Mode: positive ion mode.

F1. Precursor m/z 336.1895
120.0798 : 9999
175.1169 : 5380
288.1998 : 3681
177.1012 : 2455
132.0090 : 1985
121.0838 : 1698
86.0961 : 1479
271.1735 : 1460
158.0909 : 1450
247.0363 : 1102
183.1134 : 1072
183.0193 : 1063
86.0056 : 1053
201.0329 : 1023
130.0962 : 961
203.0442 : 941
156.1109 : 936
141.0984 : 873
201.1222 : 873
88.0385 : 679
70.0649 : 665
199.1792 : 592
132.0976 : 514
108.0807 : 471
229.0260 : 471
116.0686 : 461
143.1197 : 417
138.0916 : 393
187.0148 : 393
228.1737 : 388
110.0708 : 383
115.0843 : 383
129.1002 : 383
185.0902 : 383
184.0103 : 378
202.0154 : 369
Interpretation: Ion formula probably C15H27N3NaO4+. This ion alone may not settle the call. RT 226 s.

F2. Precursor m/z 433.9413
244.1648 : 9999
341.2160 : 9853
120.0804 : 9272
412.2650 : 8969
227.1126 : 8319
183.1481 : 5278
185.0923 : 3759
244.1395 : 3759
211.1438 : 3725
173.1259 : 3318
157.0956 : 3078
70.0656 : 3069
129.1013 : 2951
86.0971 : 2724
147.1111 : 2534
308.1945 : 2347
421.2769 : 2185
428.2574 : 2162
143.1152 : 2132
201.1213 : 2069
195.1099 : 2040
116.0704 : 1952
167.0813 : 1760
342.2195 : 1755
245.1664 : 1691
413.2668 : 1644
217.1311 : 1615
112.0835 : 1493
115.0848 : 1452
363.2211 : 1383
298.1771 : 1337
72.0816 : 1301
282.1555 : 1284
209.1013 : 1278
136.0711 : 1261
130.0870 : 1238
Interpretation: Low-mass fragments fit 120.0804 C8H10N+, 116.0704 C5H10NO2+, 86.0971 C5H12N+, 70.0656 C4H8N+. No formula scored well. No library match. RT 227 s.

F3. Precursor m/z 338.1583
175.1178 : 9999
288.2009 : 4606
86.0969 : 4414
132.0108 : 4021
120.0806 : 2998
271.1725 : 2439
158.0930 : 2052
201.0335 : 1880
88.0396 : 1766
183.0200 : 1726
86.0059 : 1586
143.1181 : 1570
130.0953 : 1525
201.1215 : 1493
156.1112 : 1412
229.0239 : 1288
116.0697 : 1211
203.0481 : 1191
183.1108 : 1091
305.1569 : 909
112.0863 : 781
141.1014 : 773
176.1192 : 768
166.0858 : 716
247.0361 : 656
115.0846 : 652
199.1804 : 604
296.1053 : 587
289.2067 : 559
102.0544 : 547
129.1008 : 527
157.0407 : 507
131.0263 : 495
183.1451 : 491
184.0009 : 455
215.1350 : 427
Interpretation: Low-mass fragments fit 143.1181 C7H15N2O+, 120.0806 C8H10N+, 116.0697 C5H10NO2+, 112.0863 C5H10N3+, 102.0544 C4H8NO2+, 88.0396 C3H6NO2+, 86.0969 C5H12N+. No formula scored well. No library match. RT 228 s.

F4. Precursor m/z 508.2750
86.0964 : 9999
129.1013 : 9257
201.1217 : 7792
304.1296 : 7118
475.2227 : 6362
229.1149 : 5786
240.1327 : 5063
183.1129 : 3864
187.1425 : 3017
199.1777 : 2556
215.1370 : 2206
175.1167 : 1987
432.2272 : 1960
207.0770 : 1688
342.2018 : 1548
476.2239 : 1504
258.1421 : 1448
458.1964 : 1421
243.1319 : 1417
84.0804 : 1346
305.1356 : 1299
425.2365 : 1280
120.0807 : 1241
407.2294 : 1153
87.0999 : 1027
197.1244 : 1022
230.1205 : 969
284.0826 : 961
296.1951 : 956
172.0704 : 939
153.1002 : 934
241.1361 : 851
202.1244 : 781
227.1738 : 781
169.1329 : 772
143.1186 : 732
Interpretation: Low-mass fragments fit 143.1186 C7H15N2O+, 120.0807 C8H10N+, 86.0964 C5H12N+, 84.0804 C5H10N+. No formula scored well. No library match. RT 229 s.

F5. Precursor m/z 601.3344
211.1429 : 9999
342.1823 : 9950
229.0985 : 8461 C8H15N5OS+•
260.1597 : 7885 C11H22N3O4+
601.3344 : 7885 precursor
147.0758 : 7704 C5H11N2O3+
201.1041 : 5995
488.2526 : 5366 C21H38N5O6S+
183.1479 : 4694
455.2654 : 2497
343.1882 : 2046
427.2703 : 2041
153.1006 : 1942 C6H11N5+•
324.1726 : 1848
104.0524 : 1798 C4H10NS+
489.2540 : 1594
217.1350 : 1550
86.0970 : 1549 C5H12N+
130.0491 : 1202 C5H8NO3+
261.1611 : 1196
70.0655 : 1194 C4H8N+
391.1981 : 1133
230.1027 : 1129
212.1475 : 1120
243.1334 : 1050 C11H19N2O4+
129.1008 : 965
245.1283 : 925 C14H17N2O2+
150.0572 : 813
231.0961 : 793
344.1808 : 768 C15H26N3O6+
314.1898 : 766
184.1531 : 641
325.1758 : 637
197.1254 : 624
148.0778 : 602
202.1098 : 598
Interpretation: Likely formula C27H48N6O7S ([M+H]+, ion C27H49N6O7S+). (p = 0.88). RT 230 s.

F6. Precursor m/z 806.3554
261.0884 : 9999 C14H9N6+
344.1440 : 6650
604.2251 : 4575
806.3516 : 3720 precursor
233.0953 : 3427
717.3053 : 2783
229.1165 : 2032 C8H15N5O3+•
605.2244 : 2023
489.2010 : 2007
374.1718 : 1734
262.0934 : 1730
473.1798 : 1704
345.1487 : 1415
201.1210 : 1317
86.0950 : 1291
586.2191 : 1194
689.3122 : 1163 C32H45N6O11+
718.3075 : 1050
606.2176 : 865 C22H36N7O11S+
188.0724 : 859
690.3117 : 829
203.1385 : 772 C9H19N2O3+
231.0601 : 757 C8H11N2O6+
473.1491 : 736
558.2186 : 731
429.2321 : 705
804.3996 : 679
475.1869 : 674
215.1366 : 669
455.1710 : 623
430.2337 : 602
225.1190 : 597 C6H17N4O5+
546.2762 : 592
671.3058 : 582
358.1680 : 551
457.2162 : 546
Interpretation: Ion formula probably C33H56N7O14S+. (p = 0.69). RT 234 s.

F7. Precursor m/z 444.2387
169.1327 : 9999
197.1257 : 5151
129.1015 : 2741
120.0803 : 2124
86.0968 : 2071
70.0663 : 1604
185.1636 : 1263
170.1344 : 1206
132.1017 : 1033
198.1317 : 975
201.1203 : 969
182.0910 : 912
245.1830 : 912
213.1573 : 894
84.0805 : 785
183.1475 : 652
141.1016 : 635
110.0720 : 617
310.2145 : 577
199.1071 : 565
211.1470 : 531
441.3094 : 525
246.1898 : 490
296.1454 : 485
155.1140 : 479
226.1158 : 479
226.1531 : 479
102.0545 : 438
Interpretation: Low-mass fragments fit 120.0803 C8H10N+, 86.0968 C5H12N+, 84.0805 C5H10N+. No formula scored well. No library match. RT 234 s.

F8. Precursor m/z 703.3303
344.1436 : 9999
475.1829 : 2629
345.1467 : 1669
399.1863 : 1539
362.1003 : 1255
447.1890 : 1222
588.2667 : 959
229.1165 : 879
476.1857 : 788
86.0966 : 720 C5H12N+
560.2711 : 669 C27H38N5O8+
247.0727 : 485 C13H7N6+
589.2684 : 371
104.0525 : 350
219.0784 : 346
400.1907 : 344
231.0602 : 323
217.1354 : 320
448.1934 : 308
Interpretation: Likely formula C30H50N6O11S ([M+H]+, ion C30H51N6O11S+). (p = 0.81). RT 235 s.

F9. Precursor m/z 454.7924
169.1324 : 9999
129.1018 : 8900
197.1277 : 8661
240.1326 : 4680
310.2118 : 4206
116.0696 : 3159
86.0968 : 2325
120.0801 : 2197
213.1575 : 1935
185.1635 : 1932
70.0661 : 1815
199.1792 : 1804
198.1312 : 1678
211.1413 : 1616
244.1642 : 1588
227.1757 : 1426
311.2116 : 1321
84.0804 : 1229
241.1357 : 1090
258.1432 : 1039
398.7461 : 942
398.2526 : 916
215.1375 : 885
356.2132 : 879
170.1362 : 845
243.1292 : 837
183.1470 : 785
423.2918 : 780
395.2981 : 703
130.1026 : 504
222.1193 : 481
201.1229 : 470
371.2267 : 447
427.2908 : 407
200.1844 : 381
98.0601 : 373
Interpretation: Low-mass fragments fit 120.0801 C8H10N+, 86.0968 C5H12N+, 84.0804 C5H10N+. No formula scored well. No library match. RT 235 s.

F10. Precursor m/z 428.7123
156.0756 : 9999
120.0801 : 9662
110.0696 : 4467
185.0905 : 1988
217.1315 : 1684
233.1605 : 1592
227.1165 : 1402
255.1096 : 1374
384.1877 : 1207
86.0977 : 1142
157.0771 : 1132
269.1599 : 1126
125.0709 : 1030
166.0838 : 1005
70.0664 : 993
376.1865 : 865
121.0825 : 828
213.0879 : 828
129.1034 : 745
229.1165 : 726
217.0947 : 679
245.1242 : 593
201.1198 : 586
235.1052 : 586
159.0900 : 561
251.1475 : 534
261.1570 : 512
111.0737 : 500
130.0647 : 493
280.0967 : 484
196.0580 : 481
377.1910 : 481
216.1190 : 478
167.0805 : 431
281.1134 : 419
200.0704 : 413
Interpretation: Low-mass fragments fit 125.0709 C6H9N2O+, 120.0801 C8H10N+. No formula scored well. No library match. RT 236 s.

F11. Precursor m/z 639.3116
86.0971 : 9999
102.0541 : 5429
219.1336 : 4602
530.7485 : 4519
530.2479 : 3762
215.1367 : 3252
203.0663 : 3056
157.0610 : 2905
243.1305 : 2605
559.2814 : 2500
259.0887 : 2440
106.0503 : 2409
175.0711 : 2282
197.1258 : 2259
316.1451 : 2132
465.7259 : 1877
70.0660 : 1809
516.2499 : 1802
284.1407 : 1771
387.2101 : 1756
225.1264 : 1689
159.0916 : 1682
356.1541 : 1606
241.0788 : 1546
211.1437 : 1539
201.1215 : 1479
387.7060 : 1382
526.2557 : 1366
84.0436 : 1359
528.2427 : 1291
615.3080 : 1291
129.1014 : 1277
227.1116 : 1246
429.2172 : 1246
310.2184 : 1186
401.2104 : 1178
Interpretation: Low-mass fragments fit 159.0916 C10H11N2+, 157.0610 C6H9N2O3+, 106.0503 C3H8NO3+, 102.0541 C4H8NO2+, 86.0971 C5H12N+, 84.0436 C4H6NO+. No formula scored well. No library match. RT 237 s.

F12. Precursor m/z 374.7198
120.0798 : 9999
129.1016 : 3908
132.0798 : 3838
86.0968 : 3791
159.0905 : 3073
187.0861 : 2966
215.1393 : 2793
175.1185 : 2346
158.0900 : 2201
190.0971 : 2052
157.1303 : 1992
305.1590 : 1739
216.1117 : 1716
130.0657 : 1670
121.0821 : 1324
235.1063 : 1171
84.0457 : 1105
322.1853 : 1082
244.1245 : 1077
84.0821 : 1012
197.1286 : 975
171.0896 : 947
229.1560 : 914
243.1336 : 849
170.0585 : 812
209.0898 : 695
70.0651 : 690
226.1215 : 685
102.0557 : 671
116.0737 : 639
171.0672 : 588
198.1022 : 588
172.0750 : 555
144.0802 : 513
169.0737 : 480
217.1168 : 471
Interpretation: Low-mass fragments fit 144.0802 C10H10N+, 132.0798 C9H10N+, 130.0657 C9H8N+, 102.0557 C4H8NO2+, 86.0968 C5H12N+, 70.0651 C4H8N+. No formula scored well. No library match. RT 237 s.

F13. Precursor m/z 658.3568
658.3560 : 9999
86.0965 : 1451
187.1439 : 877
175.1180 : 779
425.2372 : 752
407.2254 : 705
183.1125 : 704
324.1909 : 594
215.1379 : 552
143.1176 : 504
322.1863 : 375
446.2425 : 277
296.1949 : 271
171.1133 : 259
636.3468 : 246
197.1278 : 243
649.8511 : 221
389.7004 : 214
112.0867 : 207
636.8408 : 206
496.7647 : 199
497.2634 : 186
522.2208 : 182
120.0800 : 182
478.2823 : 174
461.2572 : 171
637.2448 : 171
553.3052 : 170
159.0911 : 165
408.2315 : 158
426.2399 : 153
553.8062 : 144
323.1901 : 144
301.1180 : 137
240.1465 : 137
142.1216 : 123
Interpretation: Low-mass fragments fit 159.0911 C10H11N2+, 120.0800 C8H10N+, 112.0867 C5H10N3+, 86.0965 C5H12N+. No formula scored well. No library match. RT 238 s.

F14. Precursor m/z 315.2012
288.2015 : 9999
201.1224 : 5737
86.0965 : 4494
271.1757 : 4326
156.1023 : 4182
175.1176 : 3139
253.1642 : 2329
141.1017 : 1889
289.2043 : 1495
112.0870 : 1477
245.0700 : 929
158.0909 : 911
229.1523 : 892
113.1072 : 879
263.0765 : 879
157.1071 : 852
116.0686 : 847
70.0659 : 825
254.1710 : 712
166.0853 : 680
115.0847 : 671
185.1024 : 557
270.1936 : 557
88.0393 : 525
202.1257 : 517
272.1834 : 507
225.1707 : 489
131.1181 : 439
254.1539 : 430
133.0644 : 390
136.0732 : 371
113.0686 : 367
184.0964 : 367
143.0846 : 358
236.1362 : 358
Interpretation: Low-mass fragments fit 156.1023 C8H14NO2+, 113.1072 C6H13N2+, 88.0393 C3H6NO2+, 86.0965 C5H12N+, 70.0659 C4H8N+. No formula scored well. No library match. RT 239 s.

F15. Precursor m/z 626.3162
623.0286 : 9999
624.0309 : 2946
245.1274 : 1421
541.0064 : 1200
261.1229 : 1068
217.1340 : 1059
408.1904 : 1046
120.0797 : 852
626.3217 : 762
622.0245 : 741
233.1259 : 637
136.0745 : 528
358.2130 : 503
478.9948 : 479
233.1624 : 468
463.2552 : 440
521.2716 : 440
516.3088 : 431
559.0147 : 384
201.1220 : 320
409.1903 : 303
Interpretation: Ion formula probably C30H45N5NaO8+. This ion alone may not settle the call. Much of the strong signal is not assigned to this ion. RT 239 s.

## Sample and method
Source given for the study: food metagenome
Instrument: maXis
Sample metadata: material: food and beverage; extract: ethanol; method: C18 RP-UHPLC, Bruker maXis Impact Q-TOF, positive mode LC-MS/MS
Project: Global Foodomics dataset 3500
Keywords: food
Repository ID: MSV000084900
